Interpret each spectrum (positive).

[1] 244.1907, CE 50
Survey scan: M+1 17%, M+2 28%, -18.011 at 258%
50.9861 8
55.0541 9 C4H7+
57.0700 11 C4H9+
58.0651 23 C3H8N+
70.0650 100 C4H8N+
72.0805 8 C4H10N+
84.0439 10 C4H6NO+
85.0477 9
86.0963 71 C5H12N+
98.0597 9 C5H8NO+
100.0757 11 C5H10NO+
120.0806 23 C8H10N+
169.2003 7
226.2174 12
227.2572 10
Call: Ion formula probably C13H26NO3+. (p = 0.81). RT 51 s.

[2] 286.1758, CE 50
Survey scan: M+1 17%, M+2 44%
70.0650 100 C4H8N+
72.0805 5 C4H10N+
82.0529 3
83.0604 4 C4H7N2+
84.0809 7 C5H10N+
86.0963 9 C5H12N+
110.0713 33 C5H8N3+
111.0751 13
120.0808 8 C8H10N+
121.0843 8
183.1494 8 C10H19N2O+
193.0684 3
213.1217 8
258.1438 4 C11H20N3O4+ loss of C2H4
Call: Ion C13H24N3O4+, likely [M+H]+ of C13H23N3O4; structure open. (p = 0.89). RT 186 s.

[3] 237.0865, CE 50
103.0540 9 C8H7+
120.0807 100 C8H10N+
Call: Ion formula probably C11H13N2O4+. (p = 0.78) The spectrum may be mixed. RT 342 s.

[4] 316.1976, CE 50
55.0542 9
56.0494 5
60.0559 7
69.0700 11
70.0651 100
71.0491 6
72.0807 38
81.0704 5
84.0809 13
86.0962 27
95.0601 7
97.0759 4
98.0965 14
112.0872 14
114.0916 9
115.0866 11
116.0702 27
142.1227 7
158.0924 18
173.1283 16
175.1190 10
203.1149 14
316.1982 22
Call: By mass alone: 173.1283 C8H17N2O2+, 158.0924 C6H12N3O2+, 142.1227 C8H16NO+, 116.0702 C5H10NO2+, 115.0866 C5H11N2O+, 114.0916 C6H12NO+, 112.0872 C5H10N3+, 98.0965 C6H12N+, 95.0601 C5H7N2+, 86.0962 C5H12N+, 84.0809 C5H10N+, 72.0807 C4H10N+, 71.0491 C4H7O+, 70.0651 C4H8N+, 69.0700 C5H9+, 56.0494 C3H6N+, 55.0542 C4H7+. Commonly read as 86.0962 (leucine or isoleucine immonium), 70.0651 (proline immonium), though other structures fit. No confident formula. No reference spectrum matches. The spectrum may be mixed. RT 367 s.

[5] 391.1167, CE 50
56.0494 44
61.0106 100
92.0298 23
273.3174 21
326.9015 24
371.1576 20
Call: By mass alone: 56.0494 C3H6N+. Ranked ion formulas (unconfirmed): C15H23N2O8S+ 0.19. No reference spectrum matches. RT 395 s.

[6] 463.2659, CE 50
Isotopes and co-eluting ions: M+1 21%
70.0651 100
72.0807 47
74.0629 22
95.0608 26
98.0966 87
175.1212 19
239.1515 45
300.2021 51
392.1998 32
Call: By mass alone: 98.0966 C6H12N+, 72.0807 C4H10N+, 70.0651 C4H8N+. Commonly read as 70.0651 (proline immonium), though other structures fit. No confident formula. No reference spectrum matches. RT 395 s.

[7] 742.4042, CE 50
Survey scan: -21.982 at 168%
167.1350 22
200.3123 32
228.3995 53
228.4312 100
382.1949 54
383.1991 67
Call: The ion is C32H58N6NaO12+. The selected precursor is its M+1 isotope peak. RT 417 s.

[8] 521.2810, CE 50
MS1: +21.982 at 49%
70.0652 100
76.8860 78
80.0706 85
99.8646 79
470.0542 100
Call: Ion formula probably C22H41N4O10+. This ion alone may not settle the call. Much of the strong signal is not assigned to this ion. RT 445 s.

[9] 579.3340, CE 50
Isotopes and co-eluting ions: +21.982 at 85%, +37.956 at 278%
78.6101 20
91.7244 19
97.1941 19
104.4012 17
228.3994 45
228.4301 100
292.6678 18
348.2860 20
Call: The ion is C24H47N6O10+. This ion alone may not settle the call. Much of the strong signal is not assigned to this ion. RT 449 s.

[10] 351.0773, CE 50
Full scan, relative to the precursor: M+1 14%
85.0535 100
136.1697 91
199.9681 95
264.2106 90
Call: The ion is C14H20KN2O4S+. This ion alone may not settle the call. RT 450 s.

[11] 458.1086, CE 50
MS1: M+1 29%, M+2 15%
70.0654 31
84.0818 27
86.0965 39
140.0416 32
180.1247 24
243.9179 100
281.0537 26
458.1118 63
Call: By mass alone: 86.0965 C5H12N+, 70.0654 C4H8N+. Commonly read as 86.0965 (leucine or isoleucine immonium), 70.0654 (proline immonium), though other structures fit. No confident formula. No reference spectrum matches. RT 455 s.

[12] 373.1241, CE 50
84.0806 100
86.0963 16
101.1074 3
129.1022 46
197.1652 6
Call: Ranked ion formulas (unconfirmed): C15H21N2O9+ 0.74. Top candidate: [M+H]+ of C15H20N2O9. Assuming C15H21N2O9+: fragments: 129.1022 C6H13N2O+, 86.0963 C5H12N+, 84.0806 C5H10N+. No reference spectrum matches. The spectrum may be mixed. RT 482 s.

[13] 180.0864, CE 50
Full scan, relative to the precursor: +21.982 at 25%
98.0598 55 C5H8NO+ loss of CH6O4
99.0439 100 C5H7O2+ loss of CH7NO3
121.1177 41
134.0710 50
Call: Ion C6H14NO5+, likely [M+H]+ of C6H13NO5; structure open. (p = 0.83). RT 673 s.
Possible structures for C6H10O5 [M+NH4]+ (probability): 14% Meglutol, CC(O)(CC(=O)O)CC(=O)O | 86% other

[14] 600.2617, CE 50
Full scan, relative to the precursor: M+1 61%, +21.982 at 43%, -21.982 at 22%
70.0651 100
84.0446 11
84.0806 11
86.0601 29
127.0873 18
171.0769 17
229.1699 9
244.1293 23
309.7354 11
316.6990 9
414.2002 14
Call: By mass alone: 86.0601 C4H8NO+, 84.0806 C5H10N+, 84.0446 C4H6NO+, 70.0651 C4H8N+. Commonly read as 70.0651 (proline immonium), though other structures fit. No confident formula. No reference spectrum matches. RT 692 s.

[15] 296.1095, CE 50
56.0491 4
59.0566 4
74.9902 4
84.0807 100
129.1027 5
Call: By mass alone: 84.0807 C5H10N+. Commonly read as 84.0807 (lysine or pipecolate immonium), though other structures fit. Ranked ion formulas (unconfirmed): C18H18NOS+ 0.32. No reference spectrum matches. RT 696 s.

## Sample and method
Sample origin: Escherichia coli
Acquired on: Thermo Orbitrap Exploris 240
Material: culture supernatant
Strain: clinical isolate
Dose: 4x MIC
Time: 0 h
Dataset: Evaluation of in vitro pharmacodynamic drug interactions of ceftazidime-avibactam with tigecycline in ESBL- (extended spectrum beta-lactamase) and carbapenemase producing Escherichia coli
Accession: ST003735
